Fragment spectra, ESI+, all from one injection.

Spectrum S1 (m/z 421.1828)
139.073 13; 149.023 115 <C8H5O3+>; 189.054 18 <C11H9O3+>; 193.049 49 <C10H9O4+>; 207.065 37 <C11H11O4+>; 217.086 11; 261.111 9; 305.099 398 <C14H18NaO6+>; 306.102 58; 421.183 999 <C20H30NaO8+ (precursor)>
Assignment: Likely formula C20H30O8 ([M+Na]+, ion C20H30NaO8+). Class: Benzene and substituted derivatives. Confidence 0.86. RT 739 s.
Structure candidates for C20H30O8 [M+Na]+, most likely first: bis[2-(2-ethoxyethoxy)ethyl] benzene-1,2-dicarboxylate, CCOCCOCCOC(=O)c1ccccc1C(=O)OCCOCCOCC 0.24; bis[2-(2-ethoxyethoxy)ethyl] benzene-1,3-dicarboxylate, CCOCCOCCOC(=O)c1cccc(C(=O)OCCOCCOCC)c1 0.06; bis[2-(2-ethoxyethoxy)ethyl] benzene-1,4-dicarboxylate, CCOCCOCCOC(=O)c1ccc(C(=O)OCCOCCOCC)cc1 0.05; bis[1-(1-ethoxyethoxy)ethyl] benzene-1,4-dicarboxylate, CCOC(C)OC(C)OC(=O)c1ccc(C(=O)OC(C)OC(C)OCC)cc1 0.04; CC(O)COCC(C)OC(=O)c1ccc(C(=O)OC(C)COCC(C)O)cc1 0.04; something else 0.57

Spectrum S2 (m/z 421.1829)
139.073 9; 149.023 89 <C8H5O3+>; 189.055 14; 193.049 28 <C10H9O4+>; 207.065 28 <C11H11O4+>; 305.099 364 <C14H18NaO6+>; 306.103 46; 421.183 999 <C20H30NaO8+ (precursor)>
Assignment: Likely formula C20H30O8 ([M+Na]+, ion C20H30NaO8+). Confidence 0.86. RT 734 s.
Structure candidates for C20H30O8 [M+Na]+, most likely first: bis[2-(2-ethoxyethoxy)ethyl] benzene-1,2-dicarboxylate, CCOCCOCCOC(=O)c1ccccc1C(=O)OCCOCCOCC 0.24; bis[2-(2-ethoxyethoxy)ethyl] benzene-1,3-dicarboxylate, CCOCCOCCOC(=O)c1cccc(C(=O)OCCOCCOCC)c1 0.06; bis[2-(2-ethoxyethoxy)ethyl] benzene-1,4-dicarboxylate, CCOCCOCCOC(=O)c1ccc(C(=O)OCCOCCOCC)cc1 0.05; bis[1-(1-ethoxyethoxy)ethyl] benzene-1,4-dicarboxylate, CCOC(C)OC(C)OC(=O)c1ccc(C(=O)OC(C)OC(C)OCC)cc1 0.04; CC(O)COCC(C)OC(=O)c1ccc(C(=O)OC(C)COCC(C)O)cc1 0.04; something else 0.57

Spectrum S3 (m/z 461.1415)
149.023 35; 193.049 105 <C10H9O4+>; 217.086 75 <C13H13O3+>; 255.086 85 <C12H15O6+>; 277.068 39; 323.148 176 <C17H23O6+>; 324.152 34; 345.131 111 <C17H22NaO6+>; 363.141 999 <C17H24NaO7+>; 364.144 151; 387.235 34; 388.238 151; 389.249 280; 390.253 35; 461.141 533 <C21H26NaO10+ (precursor)>
Assignment: Likely formula C21H26O10 ([M+Na]+, ion C21H26NaO10+). Confidence 0.87. RT 726 s.

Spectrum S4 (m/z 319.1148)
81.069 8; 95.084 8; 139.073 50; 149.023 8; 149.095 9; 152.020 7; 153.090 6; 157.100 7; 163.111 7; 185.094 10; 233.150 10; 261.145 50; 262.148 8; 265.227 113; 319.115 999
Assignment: Tentative composition C15H20NaO6+. A better scan would help confirm this. RT 738 s.

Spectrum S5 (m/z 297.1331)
95.084 25; 111.043 20; 122.071 134; 149.023 999 <C8H5O3+>; 163.039 236 <C9H7O3+>; 205.143 23; 221.081 57 <C12H13O4+>; 279.173 22
Assignment: Tentative composition C15H21O6+. Confidence 0.57. RT 726 s.

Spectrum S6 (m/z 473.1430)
133.028 39; 149.023 979 <C8H5O3+>; 175.039 151 <C10H7O3+>; 193.049 753 <C10H9O4+>; 196.133 25; 219.065 57 <C12H11O4+>; 263.091 36; 341.065 715 <C18H13O7+>; 343.082 32; 359.076 509 <C18H15O8+>; 385.091 999 <C20H17O8+>; 429.117 458 <C22H21O9+>; 473.143 162 <C24H25O10+ (precursor)>
Assignment: Tentatively O=C1OCCOCCOC(=O)c2cccc(c2)C(=O)OCCOCCOC(=O)c2cccc1c2 or a related isomer (C24H24O10, [M+H]+). Class: Carboxylic acids and derivatives. Confidence 0.52. RT 730 s.
Structure candidates for C24H24O10 [M+H]+, most likely first: O=C1OCCOCCOC(=O)c2ccc(cc2)C(=O)OCCOCCOC(=O)c2ccc1cc2 0.30; O=C1OCCOCCOC(=O)c2cccc(c2)C(=O)OCCOCCOC(=O)c2cccc1c2 0.10; O=C1OCCOCCOC(=O)c2ccccc2C(=O)OCCOCCOC(=O)c2ccccc21 0.05; something else 0.55

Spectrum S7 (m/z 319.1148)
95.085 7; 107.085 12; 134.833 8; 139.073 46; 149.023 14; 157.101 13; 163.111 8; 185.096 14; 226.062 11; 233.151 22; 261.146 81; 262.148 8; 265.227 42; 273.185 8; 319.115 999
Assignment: Tentative composition C15H20NaO6+. A better scan would help confirm this. RT 735 s.

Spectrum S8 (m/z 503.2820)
155.031 10 <C5H8NaO4+>; 213.073 17 <C8H14NaO5+>; 230.076 16; 271.114 6; 271.151 8; 313.164 7; 329.192 15 <C15H30NaO6+>; 371.203 19 <C17H32NaO7+>; 387.236 27 <C18H36NaO7+>; 429.245 12 <C20H38NaO8+>; 445.276 234 <C21H42NaO8+>; 446.279 53; 503.281 999 <C23H44NaO10+ (precursor)>
Assignment: Tentative composition C23H44NaO10+. Confidence 0.69. RT 746 s.

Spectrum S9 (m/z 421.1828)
69.070 7; 139.073 11; 149.023 49 <C8H5O3+>; 151.075 8; 193.049 72 <C10H9O4+>; 207.065 9; 291.162 36; 292.165 14; 305.099 329 <C14H18NaO6+>; 306.102 23; 318.187 7; 323.152 11; 333.208 10; 363.143 7; 421.183 999 <C20H30NaO8+ (precursor)>
Assignment: Likely formula C20H30O8 ([M+Na]+, ion C20H30NaO8+). Class: Benzene and substituted derivatives. Confidence 0.85. RT 718 s.
Structure candidates for C20H30O8 [M+Na]+, most likely first: bis[2-(2-ethoxyethoxy)ethyl] benzene-1,2-dicarboxylate, CCOCCOCCOC(=O)c1ccccc1C(=O)OCCOCCOCC 0.24; bis[2-(2-ethoxyethoxy)ethyl] benzene-1,3-dicarboxylate, CCOCCOCCOC(=O)c1cccc(C(=O)OCCOCCOCC)c1 0.06; bis[2-(2-ethoxyethoxy)ethyl] benzene-1,4-dicarboxylate, CCOCCOCCOC(=O)c1ccc(C(=O)OCCOCCOCC)cc1 0.05; bis[1-(1-ethoxyethoxy)ethyl] benzene-1,4-dicarboxylate, CCOC(C)OC(C)OC(=O)c1ccc(C(=O)OC(C)OC(C)OCC)cc1 0.04; CC(O)COCC(C)OC(=O)c1ccc(C(=O)OC(C)COCC(C)O)cc1 0.04; something else 0.57

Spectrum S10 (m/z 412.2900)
59.049 131 <C3H7O+>; 73.064 138 <C4H9O+>; 87.044 999 <C4H7O2+>; 117.091 46 <C6H13O2+>; 145.086 175 <C7H13O3+>
Assignment: Tentative composition C19H42NO8+. Confidence 0.68. RT 752 s.

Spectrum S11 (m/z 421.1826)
139.073 26; 149.023 66 <C8H5O3+>; 193.049 72 <C10H9O4+>; 217.086 22; 255.156 29 <C12H24NaO4+>; 305.068 25; 305.099 707 <C14H18NaO6+>; 306.103 98; 421.183 999 <C20H30NaO8+ (precursor)>
Assignment: Likely formula C20H30O8 ([M+Na]+, ion C20H30NaO8+). Class: Benzene and substituted derivatives. Confidence 0.86. RT 747 s.
Structure candidates for C20H30O8 [M+Na]+, most likely first: bis[2-(2-ethoxyethoxy)ethyl] benzene-1,2-dicarboxylate, CCOCCOCCOC(=O)c1ccccc1C(=O)OCCOCCOCC 0.24; bis[2-(2-ethoxyethoxy)ethyl] benzene-1,3-dicarboxylate, CCOCCOCCOC(=O)c1cccc(C(=O)OCCOCCOCC)c1 0.06; bis[2-(2-ethoxyethoxy)ethyl] benzene-1,4-dicarboxylate, CCOCCOCCOC(=O)c1ccc(C(=O)OCCOCCOCC)cc1 0.05; bis[1-(1-ethoxyethoxy)ethyl] benzene-1,4-dicarboxylate, CCOC(C)OC(C)OC(=O)c1ccc(C(=O)OC(C)OC(C)OCC)cc1 0.04; CC(O)COCC(C)OC(=O)c1ccc(C(=O)OC(C)COCC(C)O)cc1 0.04; something else 0.57

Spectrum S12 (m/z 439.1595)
69.070 110 <C5H9+>; 99.007 22; 133.028 25; 149.023 315 <C8H5O3+>; 150.026 22; 185.081 42 <C9H13O4+>; 193.049 999 <C10H9O4+>; 194.053 89; 217.086 430 <C13H13O3+>; 218.089 50; 235.096 59 <C13H15O4+>; 253.107 65 <C13H17O5+>; 255.086 402 <C12H15O6+>; 256.089 45; 261.112 128 <C15H17O4+>; 279.122 148 <C15H19O5+>; 323.149 429 <C17H23O6+>; 324.152 70; 377.123 86 <C19H21O8+>
Assignment: Likely formula C21H26O10 ([M+H]+, ion C21H27O10+). Class: Carboxylic acids and derivatives. Confidence 0.85. RT 725 s.

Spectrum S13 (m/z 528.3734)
59.049 307 <C3H7O+>; 77.059 41 <C3H9O2+>; 117.054 999 <C5H9O3+>; 117.091 39; 135.065 23
Assignment: Likely formula C25H50O10 ([M+NH4]+, ion C25H54NO10+). Confidence 0.89. RT 724 s.

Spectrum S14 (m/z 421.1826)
69.070 22 <C5H9+>; 143.034 15 <C6H7O4+>; 149.023 122 <C8H5O3+>; 193.049 333 <C10H9O4+>; 194.052 8; 207.065 7; 217.086 10; 255.085 7; 261.112 8; 291.161 15; 292.163 11; 305.099 315 <C14H18NaO6+>; 306.102 37; 363.142 8; 421.183 999 <C20H30NaO8+ (precursor)>
Assignment: Likely formula C20H30O8 ([M+Na]+, ion C20H30NaO8+). Class: Benzene and substituted derivatives. Confidence 0.85. RT 719 s.
Structure candidates for C20H30O8 [M+Na]+, most likely first: bis[2-(2-ethoxyethoxy)ethyl] benzene-1,2-dicarboxylate, CCOCCOCCOC(=O)c1ccccc1C(=O)OCCOCCOCC 0.24; bis[2-(2-ethoxyethoxy)ethyl] benzene-1,3-dicarboxylate, CCOCCOCCOC(=O)c1cccc(C(=O)OCCOCCOCC)c1 0.06; bis[2-(2-ethoxyethoxy)ethyl] benzene-1,4-dicarboxylate, CCOCCOCCOC(=O)c1ccc(C(=O)OCCOCCOCC)cc1 0.05; bis[1-(1-ethoxyethoxy)ethyl] benzene-1,4-dicarboxylate, CCOC(C)OC(C)OC(=O)c1ccc(C(=O)OC(C)OC(C)OCC)cc1 0.04; CC(O)COCC(C)OC(=O)c1ccc(C(=O)OC(C)COCC(C)O)cc1 0.04; something else 0.57

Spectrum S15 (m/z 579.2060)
129.052 117 <C4H10NaO3+>; 149.023 78 <C8H5O3+>; 150.026 28; 193.049 72 <C10H9O4+>; 227.052 999 <C8H12NaO6+>; 228.055 89; 277.068 39; 281.102 128 <C14H17O6+>; 282.105 81; 325.125 277 <C14H22NaO7+>; 326.129 43; 341.066 21; 342.066 21; 375.074 24; 375.140 184 <C18H24NaO7+>; 376.143 37; 385.091 40; 386.094 57; 393.151 28; 429.115 35; 430.120 53; 463.120 394 <C20H24NaO11+>; 464.122 84; 474.148 30; 491.148 28; 579.203 311 <C26H36NaO13+ (precursor)>
Assignment: Tentative composition C26H36NaO13+. A better scan would help confirm this. Confidence 0.65. RT 729 s.

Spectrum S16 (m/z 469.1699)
99.007 551 <C4H3O3+>; 133.028 56 <C8H5O2+>; 149.023 676 <C8H5O3+>; 150.026 47; 157.049 695 <C7H9O4+>; 158.053 39; 189.054 344 <C11H9O3+>; 190.058 29; 193.049 999 <C10H9O4+>; 194.053 75; 207.065 181 <C11H11O4+>; 233.080 82 <C13H13O4+>; 255.086 400 <C12H15O6+>; 256.089 34; 295.117 544 <C15H19O6+>; 296.121 69; 407.133 46 <C20H23O9+>
Assignment: Likely formula C22H28O11 ([M+H]+, ion C22H29O11+). Confidence 0.85. RT 743 s.

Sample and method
Source given for the study: environmental samples
MS platform: Q Exactive
Study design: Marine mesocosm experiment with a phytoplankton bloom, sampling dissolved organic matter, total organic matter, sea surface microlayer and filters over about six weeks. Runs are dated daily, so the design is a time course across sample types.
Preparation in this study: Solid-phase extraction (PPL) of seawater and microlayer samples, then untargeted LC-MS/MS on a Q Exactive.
Sample: material: filter; extract: solid-phase extraction (PPL); setting: seaspray mesocosm
Project: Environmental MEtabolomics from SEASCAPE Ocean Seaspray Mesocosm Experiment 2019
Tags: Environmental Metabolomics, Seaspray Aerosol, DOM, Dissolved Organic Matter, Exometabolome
